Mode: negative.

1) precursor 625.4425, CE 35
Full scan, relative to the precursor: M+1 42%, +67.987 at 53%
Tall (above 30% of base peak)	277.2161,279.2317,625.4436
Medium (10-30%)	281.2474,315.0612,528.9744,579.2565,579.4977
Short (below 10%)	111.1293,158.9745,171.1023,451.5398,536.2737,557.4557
Candidate ion formulas, none certain: C34H61N2O8- (55% of fragment height). RT 5.9 min.

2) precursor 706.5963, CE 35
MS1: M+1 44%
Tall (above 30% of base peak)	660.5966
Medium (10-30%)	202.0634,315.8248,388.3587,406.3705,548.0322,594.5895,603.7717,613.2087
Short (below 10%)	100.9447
Candidate ion formulas, none certain: C43H80NO6- (61% of fragment height). RT 5.9 min.

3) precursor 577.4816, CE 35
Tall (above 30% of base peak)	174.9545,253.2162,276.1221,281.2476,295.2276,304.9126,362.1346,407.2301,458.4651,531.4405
Mass differences fit C2H6O to 531.4405. Tentative composition C36H65O5-. RT 5.9 min.

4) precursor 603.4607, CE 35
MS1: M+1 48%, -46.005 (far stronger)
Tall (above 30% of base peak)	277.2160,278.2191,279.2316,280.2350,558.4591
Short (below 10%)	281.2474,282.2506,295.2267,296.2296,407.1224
Tentative composition C37H63O6-. RT 5.9 min.

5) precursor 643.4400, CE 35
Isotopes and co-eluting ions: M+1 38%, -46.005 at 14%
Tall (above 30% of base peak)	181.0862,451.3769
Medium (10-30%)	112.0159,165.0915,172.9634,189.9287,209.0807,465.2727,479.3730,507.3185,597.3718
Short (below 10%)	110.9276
Tentative composition C35H63O10-. RT 5.9 min.

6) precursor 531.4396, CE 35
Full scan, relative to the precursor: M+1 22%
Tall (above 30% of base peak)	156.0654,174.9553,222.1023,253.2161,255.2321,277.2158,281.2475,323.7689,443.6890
Ion C34H59O4-, likely [M-H]- of C34H60O4; structure open. A better scan would help confirm this. RT 5.9 min.
Chance of each structure for C34H60O4 [M-H]-: FAHFA 16:1/18:2, CCCCCC=CCC=CC(CCCCCCC(=O)O)OC(=O)CCCCCCCC=CCCCCCC, p=0.14; CCC=CCC=CCC=CCCCCCCCC(=O)OC(CCCCCCC)CCCCCCCC(=O)O, p=0.06; CCC=CCC=CCC=CCCCCCCCC(=O)OC(CCCCCCCC)CCCCCCC(=O)O, p=0.05; CCC=CCC=CCC=CCCCCCCCC(=O)OC(CCCCCCCCC)CCCCCC(=O)O, p=0.04; other, p=0.71

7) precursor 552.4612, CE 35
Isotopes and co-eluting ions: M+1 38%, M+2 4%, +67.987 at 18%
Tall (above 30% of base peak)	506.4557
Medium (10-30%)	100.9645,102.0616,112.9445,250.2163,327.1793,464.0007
Mass differences fit CH2O2 to 506.4557. Tentative composition C33H62NO5-. RT 5.9 min.

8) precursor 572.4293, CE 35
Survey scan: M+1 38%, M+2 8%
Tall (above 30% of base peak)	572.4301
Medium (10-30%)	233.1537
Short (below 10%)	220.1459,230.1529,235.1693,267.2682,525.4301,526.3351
Tentative composition C35H58NO5-. RT 5.9 min.

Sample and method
Species: Homo sapiens
Acquired on: Obitrap ID-X Tribrid
Clinical group: deceased body donor
Material: tibial bone
Time: 872 days post-mortem
Method: HILIC, negative ESI, metabolomics
Decomposition stage: Skeletonised
Title: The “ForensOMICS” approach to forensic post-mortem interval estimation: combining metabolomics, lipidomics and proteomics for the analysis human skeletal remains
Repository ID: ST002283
